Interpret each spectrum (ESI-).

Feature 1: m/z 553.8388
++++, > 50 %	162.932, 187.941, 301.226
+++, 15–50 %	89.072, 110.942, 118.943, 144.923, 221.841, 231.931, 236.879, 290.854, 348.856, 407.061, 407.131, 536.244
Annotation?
Reads as inorganic or metal-containing ion. (p = 0.80). Retention time: 1178 s. CE 25.

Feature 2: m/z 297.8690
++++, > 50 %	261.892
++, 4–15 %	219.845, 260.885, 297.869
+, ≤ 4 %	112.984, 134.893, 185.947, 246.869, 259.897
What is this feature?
Reads as inorganic or metal-containing ion. (p = 0.80). Retention time: 1179 s. CE 25.

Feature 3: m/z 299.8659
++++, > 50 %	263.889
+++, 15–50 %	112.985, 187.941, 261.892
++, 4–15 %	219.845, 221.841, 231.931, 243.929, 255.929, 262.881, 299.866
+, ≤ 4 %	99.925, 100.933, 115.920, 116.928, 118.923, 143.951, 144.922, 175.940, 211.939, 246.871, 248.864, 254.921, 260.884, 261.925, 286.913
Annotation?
Reads as inorganic or metal-containing ion. (p = 0.80). Retention time: 1179 s. CE 25.

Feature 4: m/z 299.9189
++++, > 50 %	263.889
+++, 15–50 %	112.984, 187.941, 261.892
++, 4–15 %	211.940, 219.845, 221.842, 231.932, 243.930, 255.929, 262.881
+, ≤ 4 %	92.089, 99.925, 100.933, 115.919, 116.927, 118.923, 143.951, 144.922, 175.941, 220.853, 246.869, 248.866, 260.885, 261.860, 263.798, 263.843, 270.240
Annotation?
Reads as inorganic or metal-containing ion. (p = 0.80) The spectrum may be mixed. Retention time: 1179 s. CE 25.

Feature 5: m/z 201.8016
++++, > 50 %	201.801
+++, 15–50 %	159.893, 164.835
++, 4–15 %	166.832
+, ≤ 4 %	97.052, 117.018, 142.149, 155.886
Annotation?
Reads as inorganic or metal-containing ion. (p = 0.80). Retention time: 1179 s. CE 25.

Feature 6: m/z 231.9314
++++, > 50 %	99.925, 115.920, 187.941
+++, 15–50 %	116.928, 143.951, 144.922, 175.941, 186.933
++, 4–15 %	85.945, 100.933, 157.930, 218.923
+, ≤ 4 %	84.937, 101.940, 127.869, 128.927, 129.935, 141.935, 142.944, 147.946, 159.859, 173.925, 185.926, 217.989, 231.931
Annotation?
Reads as inorganic or metal-containing ion. (p = 0.80). Retention time: 1179 s. CE 25.

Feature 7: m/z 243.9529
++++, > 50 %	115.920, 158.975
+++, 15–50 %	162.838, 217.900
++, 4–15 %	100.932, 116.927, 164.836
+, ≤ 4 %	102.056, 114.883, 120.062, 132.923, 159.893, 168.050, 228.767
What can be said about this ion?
Reads as inorganic or metal-containing ion. (p = 0.80). Retention time: 1180 s. CE 25.

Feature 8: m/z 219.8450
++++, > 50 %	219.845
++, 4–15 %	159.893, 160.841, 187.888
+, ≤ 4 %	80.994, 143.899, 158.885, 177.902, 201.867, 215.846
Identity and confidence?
Reads as inorganic or metal-containing ion. (p = 0.80). Retention time: 1180 s. CE 25.

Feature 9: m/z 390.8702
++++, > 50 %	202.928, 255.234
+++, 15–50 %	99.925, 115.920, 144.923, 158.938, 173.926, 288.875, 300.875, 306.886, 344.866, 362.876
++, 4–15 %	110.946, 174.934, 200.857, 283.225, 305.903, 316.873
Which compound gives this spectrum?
Reads as inorganic or metal-containing ion. (p = 0.80). Retention time: 1181 s. CE 25.

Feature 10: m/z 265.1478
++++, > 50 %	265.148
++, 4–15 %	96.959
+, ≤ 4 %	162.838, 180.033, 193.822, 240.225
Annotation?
Tentative composition C12H25O4S-. A better scan would help confirm this. Retention time: 1181 s. CE 25.

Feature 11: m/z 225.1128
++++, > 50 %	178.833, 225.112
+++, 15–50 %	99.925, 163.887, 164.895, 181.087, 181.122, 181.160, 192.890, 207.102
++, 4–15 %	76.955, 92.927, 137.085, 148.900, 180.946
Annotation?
Mass differences fit H2O to 207.102, CO2 to 181.122. The spectrum may be mixed. Retention time: 1182 s. CE 25.

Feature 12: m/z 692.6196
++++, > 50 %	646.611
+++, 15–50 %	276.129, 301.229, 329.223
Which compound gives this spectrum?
Tentative composition C43H82NO5-. Retention time: 1182 s. CE 25.

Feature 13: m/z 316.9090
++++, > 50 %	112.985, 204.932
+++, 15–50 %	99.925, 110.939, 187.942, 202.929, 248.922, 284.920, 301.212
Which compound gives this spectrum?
Reads as inorganic or metal-containing ion. (p = 0.80). Retention time: 1182 s. CE 25.

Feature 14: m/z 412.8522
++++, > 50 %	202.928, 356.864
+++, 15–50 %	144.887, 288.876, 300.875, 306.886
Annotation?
Reads as inorganic or metal-containing ion. (p = 0.80). Retention time: 1182 s. CE 25.

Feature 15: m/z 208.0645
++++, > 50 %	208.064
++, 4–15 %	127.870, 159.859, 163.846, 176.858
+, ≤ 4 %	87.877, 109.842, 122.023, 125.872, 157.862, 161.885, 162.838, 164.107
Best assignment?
Reads as inorganic or metal-containing ion. (p = 0.80). Retention time: 1182 s. CE 25.

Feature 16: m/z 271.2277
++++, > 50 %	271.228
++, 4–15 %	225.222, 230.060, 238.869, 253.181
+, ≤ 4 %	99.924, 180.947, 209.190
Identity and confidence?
Tentative composition C16H31O3-. Retention time: 1182 s. CE 25.

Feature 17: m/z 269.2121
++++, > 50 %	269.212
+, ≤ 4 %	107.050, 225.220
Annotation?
Tentative composition C16H29O3-. A better scan would help confirm this. Retention time: 1183 s. CE 25.

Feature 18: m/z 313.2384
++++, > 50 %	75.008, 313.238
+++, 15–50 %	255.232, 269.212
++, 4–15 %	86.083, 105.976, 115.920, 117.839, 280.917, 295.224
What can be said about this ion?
Likely formula C18H34O4 ([M-H]-, ion C18H33O4-). Retention time: 1184 s. CE 25.

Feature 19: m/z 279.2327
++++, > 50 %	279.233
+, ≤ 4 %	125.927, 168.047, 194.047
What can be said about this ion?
Tentative composition C18H31O2-. A better scan would help confirm this. Retention time: 1184 s. CE 25.

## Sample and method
Acquired on: Thermo Q Exactive Plus Orbitrap
Study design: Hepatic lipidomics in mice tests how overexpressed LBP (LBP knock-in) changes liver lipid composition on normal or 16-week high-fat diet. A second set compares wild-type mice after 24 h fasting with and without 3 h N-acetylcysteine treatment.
Sample metadata: method: negative mode, reversed phase C18; run type: pooled QC; material: Liver; chromatography: Reversed phase; ACQUITY UPLC CSH C18 (100 x 2.1mm,1.7um)
Dataset: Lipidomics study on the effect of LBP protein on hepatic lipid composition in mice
